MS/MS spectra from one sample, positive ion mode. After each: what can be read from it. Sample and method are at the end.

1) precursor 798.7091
149.026, 18 / 161.134, 30 / 165.164, 10 / 175.146, 19 / 184.072, 51 / 189.168, 14 / 193.194, 17 / 201.163, 11 / 243.212, 18 / 247.245, 11 / 365.313, 10 / 367.328, 26 / 368.175, 37 / 369.353, 1000 "C27H45+" / 391.285, 39 / 657.551, 12 / 781.668, 44 / 781.718, 11 / 798.716, 691 "C55H92NO2+ (precursor)"
Result: Probably CE 28:6, C55H88O2, as [M+NH4]+. Estimated probability 0.80. Retention 675 s.

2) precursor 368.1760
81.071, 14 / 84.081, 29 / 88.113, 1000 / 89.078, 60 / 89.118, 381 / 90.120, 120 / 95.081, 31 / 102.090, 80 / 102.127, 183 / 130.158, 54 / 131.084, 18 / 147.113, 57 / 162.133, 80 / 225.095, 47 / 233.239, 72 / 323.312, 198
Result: Low-mass fragments fit 130.158 C8H20N+, 102.127 C6H16N+, 88.113 C5H14N+. No formula scored well. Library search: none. Retention 657 s.

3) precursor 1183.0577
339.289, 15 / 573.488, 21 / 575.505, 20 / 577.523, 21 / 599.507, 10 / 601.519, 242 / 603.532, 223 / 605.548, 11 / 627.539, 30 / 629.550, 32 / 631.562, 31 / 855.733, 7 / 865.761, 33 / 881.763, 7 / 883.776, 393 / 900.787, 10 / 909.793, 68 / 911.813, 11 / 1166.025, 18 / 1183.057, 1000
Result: C75H140NO8+; most likely C75H136O8 as [M+NH4]+. No structure assigned. Retention 684 s.

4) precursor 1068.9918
629.550, 82 "C41H73O4+" / 655.567, 19 "C43H75O4+" / 657.582, 61 "C43H77O4+" / 683.595, 38 "C45H79O4+" / 685.611, 10 "C45H81O4+" / 687.630, 6 "C45H83O4+" / 689.643, 44 "C45H85O4+" / 713.647, 7 "C47H85O4+" / 715.659, 44 "C47H87O4+" / 717.674, 51 "C47H89O4+" / 741.675, 18 "C49H89O4+" / 743.691, 111 "C49H91O4+" / 767.691, 11 "C51H91O4+" / 769.707, 132 "C51H93O4+" / 771.722, 15 "C51H95O4+" / 795.727, 10 "C53H95O4+" / 1033.955, 15 "C69H125O5+ (loss of H2O + NH3)" / 1051.962, 81 "C69H127O6+ (loss of NH3)" / 1068.990, 1000 "C69H130NO6+ (precursor)"
Result: C69H130NO6+; most likely C69H126O6 as [M+NH4]+. No structure assigned. Estimated probability 0.90. Retention 714 s.

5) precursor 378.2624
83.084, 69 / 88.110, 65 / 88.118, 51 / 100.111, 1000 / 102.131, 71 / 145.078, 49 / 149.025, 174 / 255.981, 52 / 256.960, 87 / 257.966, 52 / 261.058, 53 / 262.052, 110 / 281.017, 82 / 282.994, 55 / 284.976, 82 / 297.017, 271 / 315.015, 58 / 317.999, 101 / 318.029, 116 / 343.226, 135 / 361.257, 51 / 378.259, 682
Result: Mass differences fit H2O + NH3 to 343.226. Low-mass fragments fit 83.084 C6H11+. No formula scored well. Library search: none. Retention 749 s.

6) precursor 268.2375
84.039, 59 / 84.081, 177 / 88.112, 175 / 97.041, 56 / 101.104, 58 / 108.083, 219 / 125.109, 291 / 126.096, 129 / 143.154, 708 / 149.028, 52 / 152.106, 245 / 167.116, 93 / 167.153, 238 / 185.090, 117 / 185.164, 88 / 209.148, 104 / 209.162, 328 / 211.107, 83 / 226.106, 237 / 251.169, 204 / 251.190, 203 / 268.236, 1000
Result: Low-mass fragments fit 167.153 C10H19N2+, 143.154 C8H19N2+, 88.112 C5H14N+, 84.081 C5H10N+. Often a marker: 84.081 (lysine or pipecolate immonium); isomers are possible. No formula scored well. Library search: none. Retention 731 s.

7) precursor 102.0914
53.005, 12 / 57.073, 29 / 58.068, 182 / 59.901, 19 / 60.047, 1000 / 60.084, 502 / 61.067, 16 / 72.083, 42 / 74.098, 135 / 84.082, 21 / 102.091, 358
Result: Best ion formula, uncertain: C5H12NO+. Retention 674 s.

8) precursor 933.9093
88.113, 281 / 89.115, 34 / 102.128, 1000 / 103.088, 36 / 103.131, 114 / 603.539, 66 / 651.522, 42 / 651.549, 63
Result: Low-mass fragments fit 102.128 C6H16N+, 88.113 C5H14N+. No formula scored well. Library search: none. Retention 623 s.

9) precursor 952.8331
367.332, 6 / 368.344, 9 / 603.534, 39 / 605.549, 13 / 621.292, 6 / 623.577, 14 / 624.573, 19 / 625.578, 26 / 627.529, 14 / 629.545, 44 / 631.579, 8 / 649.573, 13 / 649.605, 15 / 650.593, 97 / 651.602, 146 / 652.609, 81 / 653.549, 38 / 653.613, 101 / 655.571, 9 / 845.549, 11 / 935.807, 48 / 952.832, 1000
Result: The ion is C61H110NO6+. Retention 735 s.

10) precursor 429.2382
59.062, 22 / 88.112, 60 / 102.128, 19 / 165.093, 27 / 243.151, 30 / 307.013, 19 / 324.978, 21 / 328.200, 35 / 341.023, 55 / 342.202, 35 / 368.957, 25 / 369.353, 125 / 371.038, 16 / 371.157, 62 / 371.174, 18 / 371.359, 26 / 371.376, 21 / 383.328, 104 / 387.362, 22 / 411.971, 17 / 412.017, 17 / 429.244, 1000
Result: Low-mass fragments fit 102.128 C6H16N+, 88.112 C5H14N+. No formula scored well. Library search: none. Retention 742 s.

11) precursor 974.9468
369.353, 27 / 577.524, 20 / 603.537, 109 / 619.551, 11 / 621.620, 14 / 629.550, 12 / 631.573, 25 / 647.632, 68 "C43H83O3+" / 649.592, 81 / 651.604, 15 / 673.594, 149 / 675.664, 1000 "C45H87O3+" / 687.635, 18 / 701.675, 89 / 703.698, 33 / 957.925, 73 "C63H121O5+ (loss of NH3)"
Result: Best ion formula, uncertain: C63H124NO5+. Retention 725 s.

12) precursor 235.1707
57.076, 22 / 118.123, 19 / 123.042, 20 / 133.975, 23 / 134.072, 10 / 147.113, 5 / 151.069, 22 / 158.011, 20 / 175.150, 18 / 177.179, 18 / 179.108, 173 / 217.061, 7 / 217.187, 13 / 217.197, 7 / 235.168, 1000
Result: Mass differences fit C4H8 to 179.108, C2H4O2 to 175.150. No formula scored well. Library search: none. Retention 705 s.

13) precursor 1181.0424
261.218, 13 / 339.288, 15 / 573.488, 14 / 575.503, 47 / 577.510, 14 / 599.504, 90 / 601.517, 56 / 603.533, 126 / 604.538, 7 / 605.550, 7 / 627.532, 24 / 629.557, 23 / 631.564, 7 / 855.739, 10 / 857.771, 20 / 863.747, 31 "C57H99O5+" / 881.757, 491 "C57H101O6+" / 883.767, 17 / 907.767, 19 / 909.794, 34 "C59H105O6+" / 1164.024, 10 / 1181.042, 1000 "C75H138NO8+ (precursor)"
Result: Best ion formula, uncertain: C75H138NO8+. Likely class: Glycerolipids. Estimated probability 0.65. Retention 674 s.

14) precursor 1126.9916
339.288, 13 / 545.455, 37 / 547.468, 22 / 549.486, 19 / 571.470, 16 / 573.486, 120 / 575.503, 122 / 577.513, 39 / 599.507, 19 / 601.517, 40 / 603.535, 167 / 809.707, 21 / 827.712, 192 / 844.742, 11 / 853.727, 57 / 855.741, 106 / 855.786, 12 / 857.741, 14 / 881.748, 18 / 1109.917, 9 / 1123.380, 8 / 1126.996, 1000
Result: Best ion formula, uncertain: C71H132NO8+. Retention 661 s.

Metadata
Species: Homo sapiens
Material: HuH-7_Lok liver cell line cells
Strain: HuH-7_Lok
Genotype: PNPLA3 knockdown (shRNA)
Medium: delipidated serum DMEM
Dose: 200 µM oleate for 24 h
Treatment: BSA-oleate
Title: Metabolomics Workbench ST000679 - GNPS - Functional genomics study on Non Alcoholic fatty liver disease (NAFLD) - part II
